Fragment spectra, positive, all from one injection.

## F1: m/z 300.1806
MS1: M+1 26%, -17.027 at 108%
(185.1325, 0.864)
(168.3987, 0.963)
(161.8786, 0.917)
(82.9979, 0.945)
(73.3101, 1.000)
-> Tentative composition C15H26NO5+. Some main peaks are unassigned, so the spectrum may be mixed. Retention time: 15.7 min. CE 30.

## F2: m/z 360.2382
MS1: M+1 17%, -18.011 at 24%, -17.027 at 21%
(338.3275, 0.283)
(336.2950, 0.286)
(269.1189, 0.299)
(111.0804, 0.371) (C7H11O+)
(88.1122, 1.000) (C5H14N+)
-> Tentative composition C18H34NO6+. Retention time: 15.7 min. CE 30.

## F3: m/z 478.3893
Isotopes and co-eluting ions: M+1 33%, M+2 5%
(144.2867, 0.067)
(88.1120, 1.000) (C5H14N+)
(59.0603, 0.101)
-> Tentative composition C29H52NO4+. Retention time: 15.7 min. CE 30.

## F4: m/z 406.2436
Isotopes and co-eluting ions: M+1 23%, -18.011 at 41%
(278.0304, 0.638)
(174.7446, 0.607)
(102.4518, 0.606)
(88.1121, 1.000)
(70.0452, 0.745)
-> Tentative composition C19H36NO8+. This scan alone may not settle the call. Some main peaks are unassigned, so the spectrum may be mixed. Retention time: 15.7 min. CE 30.

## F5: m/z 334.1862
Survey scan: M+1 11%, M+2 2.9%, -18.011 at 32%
(169.0865, 0.700) (C9H13O3+)
(114.2900, 0.521)
(105.7962, 0.606)
(99.0440, 1.000) (C5H7O2+)
(97.0643, 0.729) (C6H9O+)
(53.5207, 0.584)
-> Ion formula C15H28NO7+; adduct and structure open. This scan alone may not settle the call. Retention time: 15.7 min. CE 30.

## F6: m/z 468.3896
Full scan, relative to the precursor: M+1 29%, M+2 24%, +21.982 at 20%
(283.1746, 0.489) (C12H27O7+)
(133.0858, 1.000)
(121.1351, 0.349)
(89.0596, 0.964)
(88.1116, 0.509)
-> Tentative composition C24H54NO7+. Retention time: 15.7 min. CE 30.

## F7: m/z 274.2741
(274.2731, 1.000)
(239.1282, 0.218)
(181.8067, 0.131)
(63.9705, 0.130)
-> Tentative composition C16H36NO2+. The spectrum may be mixed. Retention time: 15.7 min. CE 30.

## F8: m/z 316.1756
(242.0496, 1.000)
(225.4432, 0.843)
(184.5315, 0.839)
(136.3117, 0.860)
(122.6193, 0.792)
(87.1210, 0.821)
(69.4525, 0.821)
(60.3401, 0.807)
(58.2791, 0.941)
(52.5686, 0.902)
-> Tentative composition C15H26NO6+. This scan alone may not settle the call. Some main peaks are unassigned, so the spectrum may be mixed. The spectrum may be mixed. Retention time: 15.7 min. CE 30.

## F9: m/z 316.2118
(152.0639, 0.771)
(88.1124, 1.000) (C5H14N+)
-> Tentative composition C16H30NO5+. This scan alone may not settle the call. The spectrum may be mixed. Retention time: 15.7 min. CE 30.

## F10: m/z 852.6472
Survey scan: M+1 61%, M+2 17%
(184.0732, 1.000) (C5H15NO4P+)
-> Tentative composition C49H91NO8P+. Retention time: 15.7 min. CE 30.

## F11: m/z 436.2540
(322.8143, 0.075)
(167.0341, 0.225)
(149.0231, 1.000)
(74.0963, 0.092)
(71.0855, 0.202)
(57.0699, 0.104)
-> Low-mass fragments fit 74.0963 C4H12N+, 71.0855 C5H11+, 57.0699 C4H9+. The spectrum may be mixed. Retention time: 15.7 min. CE 30.

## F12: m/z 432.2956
(202.0933, 0.220)
(159.0656, 0.281) (C7H11O4+)
(88.1119, 1.000) (C5H14N+)
(69.7786, 0.236)
(67.5732, 0.238)
(54.6923, 0.267)
-> Tentative composition C22H42NO7+. This scan alone may not settle the call. The spectrum may be mixed. Retention time: 15.7 min. CE 30.

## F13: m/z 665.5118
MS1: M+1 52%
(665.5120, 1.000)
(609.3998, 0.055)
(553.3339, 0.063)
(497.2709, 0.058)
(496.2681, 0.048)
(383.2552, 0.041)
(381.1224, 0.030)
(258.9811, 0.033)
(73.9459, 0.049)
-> Ion formula C41H70NaO5+; adduct and structure open. Another ion of the same compound would help confirm this. Retention time: 15.7 min. CE 30.

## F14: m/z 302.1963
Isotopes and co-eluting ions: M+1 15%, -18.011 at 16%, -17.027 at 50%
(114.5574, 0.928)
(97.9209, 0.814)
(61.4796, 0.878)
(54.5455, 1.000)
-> Ion formula C15H28NO5+; adduct and structure open. This scan alone may not settle the call. Some main peaks are unassigned, so the spectrum may be mixed. Retention time: 15.7 min. CE 30.

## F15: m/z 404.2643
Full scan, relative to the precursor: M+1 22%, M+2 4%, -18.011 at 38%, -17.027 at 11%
(255.1978, 0.355) (C18H25N+•)
(88.1120, 1.000) (C5H14N+)
(74.2118, 0.333)
(72.2147, 0.291)
(59.0606, 0.317)
-> Tentative composition C20H38NO7+. This scan alone may not settle the call. Retention time: 15.7 min. CE 30.

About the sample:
Species: Caenorhabditis elegans
Acquired on: Thermo Orbitrap ID-X Tribrid
This injection: genotype: wild type; medium: NGM plates with OP50, 51 mM NaCl; time: day 1 adult; method: positive mode lipidomics, C18; material: whole worms (day 1 adults); chromatography: Reversed phase; Thermo Accucore Vanquish C18+ UHPLC (100 x 2.1mm, 1.5um)
Title: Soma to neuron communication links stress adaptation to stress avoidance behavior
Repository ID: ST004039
